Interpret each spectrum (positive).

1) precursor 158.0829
abundant (> 20 %): 158.083 [precursor], 116.071 [C5H10NO2+ (loss of C2H2O)]. less abundant (5–20 %): 112.078 [C6H10NO+ (loss of CH2O2)]. low abundance (≤ 5 %): 134.046, 98.062 [C5H8NO+ (loss of C2H4O2)], 113.084, 140.071 [C7H10NO2+ (loss of H2O)], 112.111, 156.036, 129.112, 81.070 [C6H9+ (loss of CH3NO3)], 129.071, 111.938, 94.062, 113.974, 116.976, 117.045.
Interpretation: Ion C7H12NO3+, likely [M+H]+ of C7H11NO3; structure open. tR 1.8 min.
Ranked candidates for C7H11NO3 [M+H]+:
  N-acetylproline, CC(=O)N1CCCC1C(=O)O, p=0.29
  2-acetamido-3-methylbut-3-enoic acid, C=C(C)C(NC(C)=O)C(=O)O, p=0.04
  not listed, p=0.67

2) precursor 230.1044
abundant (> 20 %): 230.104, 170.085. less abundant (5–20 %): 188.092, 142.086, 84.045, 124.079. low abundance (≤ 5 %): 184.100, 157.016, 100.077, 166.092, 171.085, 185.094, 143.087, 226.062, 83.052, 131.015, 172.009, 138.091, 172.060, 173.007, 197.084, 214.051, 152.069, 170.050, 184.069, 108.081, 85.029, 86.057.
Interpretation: Best ion formula, uncertain: C10H16NO5+. This scan alone may not settle the call. tR 1.9 min.

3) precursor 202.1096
abundant (> 20 %): 202.108 [precursor], 144.065 [C6H10NO3+ (loss of C3H6O)]. less abundant (5–20 %): 158.082 [C7H12NO3+ (loss of C2H4O)], 160.098 [C7H14NO3+ (loss of C2H2O)], 138.092 [C8H12NO+ (loss of CH2O2 + H2O)]. low abundance (≤ 5 %): 191.035, 184.096, 112.076 [C6H10NO+ (loss of C3H6O3)], 156.104 [C8H14NO2+ (loss of CH2O2)], 124.073, 114.094, 180.046, 190.057, 175.042, 110.063, 116.074, 102.051, 120.083 [C8H10N+ (loss of CH6O4)], 190.000, 99.061, 113.082, 158.118 [C8H16NO2+ (loss of CO2)], 140.071 [C7H10NO2+ (loss of C2H6O2)], 185.076, 137.963, 159.087, 115.084, 128.988.
Interpretation: Ion C9H16NO4+, likely [M+H]+ of C9H15NO4; structure open. Class: Carboxylic acids and derivatives. This scan alone may not settle the call. tR 1.9 min.
Ranked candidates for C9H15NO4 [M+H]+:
  CC(=O)CC(C)NC(C(C)=O)C(=O)O (in silico), p=0.16
  not listed, p=0.84

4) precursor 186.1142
abundant (> 20 %): 186.114 [precursor], 126.092 [C7H12NO+ (loss of C2H4O2)]. less abundant (5–20 %): 87.045 [C4H7O2+ (loss of C5H9NO)], 144.099, 168.102 [C9H14NO2+ (loss of H2O)]. low abundance (≤ 5 %): 181.952, 160.023, 168.146, 147.033, 87.023, 116.974, 123.081 [C8H11O+ (loss of CH5NO2)], 131.973, 126.063, 146.108, 170.158, 169.085 [C9H13O3+ (loss of NH3)], 139.074, 84.959, 127.094.
Interpretation: Best ion formula, uncertain: C9H16NO3+. tR 1.9 min.

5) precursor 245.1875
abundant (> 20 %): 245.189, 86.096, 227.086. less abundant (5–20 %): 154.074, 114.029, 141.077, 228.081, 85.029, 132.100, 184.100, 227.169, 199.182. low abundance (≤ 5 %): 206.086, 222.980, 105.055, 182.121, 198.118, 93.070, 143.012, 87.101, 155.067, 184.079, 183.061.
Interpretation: Ion C12H25N2O3+, likely [M+H]+ of C12H24N2O3; structure open. tR 1.9 min.

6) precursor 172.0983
abundant (> 20 %): 172.099 [precursor]. less abundant (5–20 %): 126.091 [C7H12NO+ (loss of CH2O2)], 130.087 [C6H12NO2+ (loss of C2H2O)]. low abundance (≤ 5 %): 84.084, 150.014, 143.114, 169.028, 153.093, 110.101, 86.062 [C4H8NO+ (loss of C4H6O2)], 147.998, 114.056 [C5H8NO2+ (loss of C3H6O)], 125.986, 128.109 [C7H14NO+ (loss of CO2)], 84.043, 149.945, 131.091, 162.015, 113.099, 154.099, 104.007, 108.080 [C7H10N+ (loss of CH2O2 + H2O)], 123.048, 109.062.
Interpretation: Ion C8H14NO3+, likely [M+H]+ of C8H13NO3; structure open. This scan alone may not settle the call. tR 2.0 min.

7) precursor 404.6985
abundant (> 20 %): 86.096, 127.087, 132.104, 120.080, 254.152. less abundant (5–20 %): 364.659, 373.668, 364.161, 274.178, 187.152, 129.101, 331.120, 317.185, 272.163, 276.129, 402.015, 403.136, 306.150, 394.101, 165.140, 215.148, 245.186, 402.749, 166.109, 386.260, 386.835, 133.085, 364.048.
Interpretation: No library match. No formula scored well. By mass alone: 132.104 C6H14NO2+, 86.096 C5H12N+. Often a marker: 86.096 (leucine or isoleucine immonium); isomers are possible. tR 2.0 min.

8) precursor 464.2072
abundant (> 20 %): 308.093 [C10H18N3O6S+], 179.051, 139.113 [C9H15O+], 177.033. less abundant (5–20 %): 162.023 [C5H8NO3S+], 448.212, 309.098, 233.059, 76.021 [C2H6NS+], 446.191, 140.118, 130.053, 449.216, 310.094, 141.129 [C9H17O+], 447.204, 319.162, 306.082, 196.117 [C11H18NS+], 199.120. low abundance (≤ 5 %): 317.161 [C15H25O7+], 464.205 [precursor], 144.011 [C5H6NO2S+], 180.055, 301.149, 86.099, 373.183, 375.218.
Interpretation: [M+H]+ of C19H33N3O8S; probably 4-hydroxynonenal glutathione, CCCCCC(O)C(CC=O)SCC(NC(=O)CCC(N)C(=O)O)C(=O)NCC(=O)O or a near isomer. tR 2.0 min.
Ranked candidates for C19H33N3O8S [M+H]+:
  GSHNA, CCCCCC1OC(O)CC1SCC(NC(=O)CCC(N)C(=O)O)C(=O)NCC(=O)O, p=0.30
  4-hydroxynonenal glutathione, CCCCCC(O)C(CC=O)SCC(NC(=O)CCC(N)C(=O)O)C(=O)NCC(=O)O, p=0.24
  not listed, p=0.46

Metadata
Mass spectrometer: maXis
Study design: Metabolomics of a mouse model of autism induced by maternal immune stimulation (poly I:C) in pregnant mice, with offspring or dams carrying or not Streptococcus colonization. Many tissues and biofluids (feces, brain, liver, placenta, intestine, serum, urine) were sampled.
Run type: pooled QC
Data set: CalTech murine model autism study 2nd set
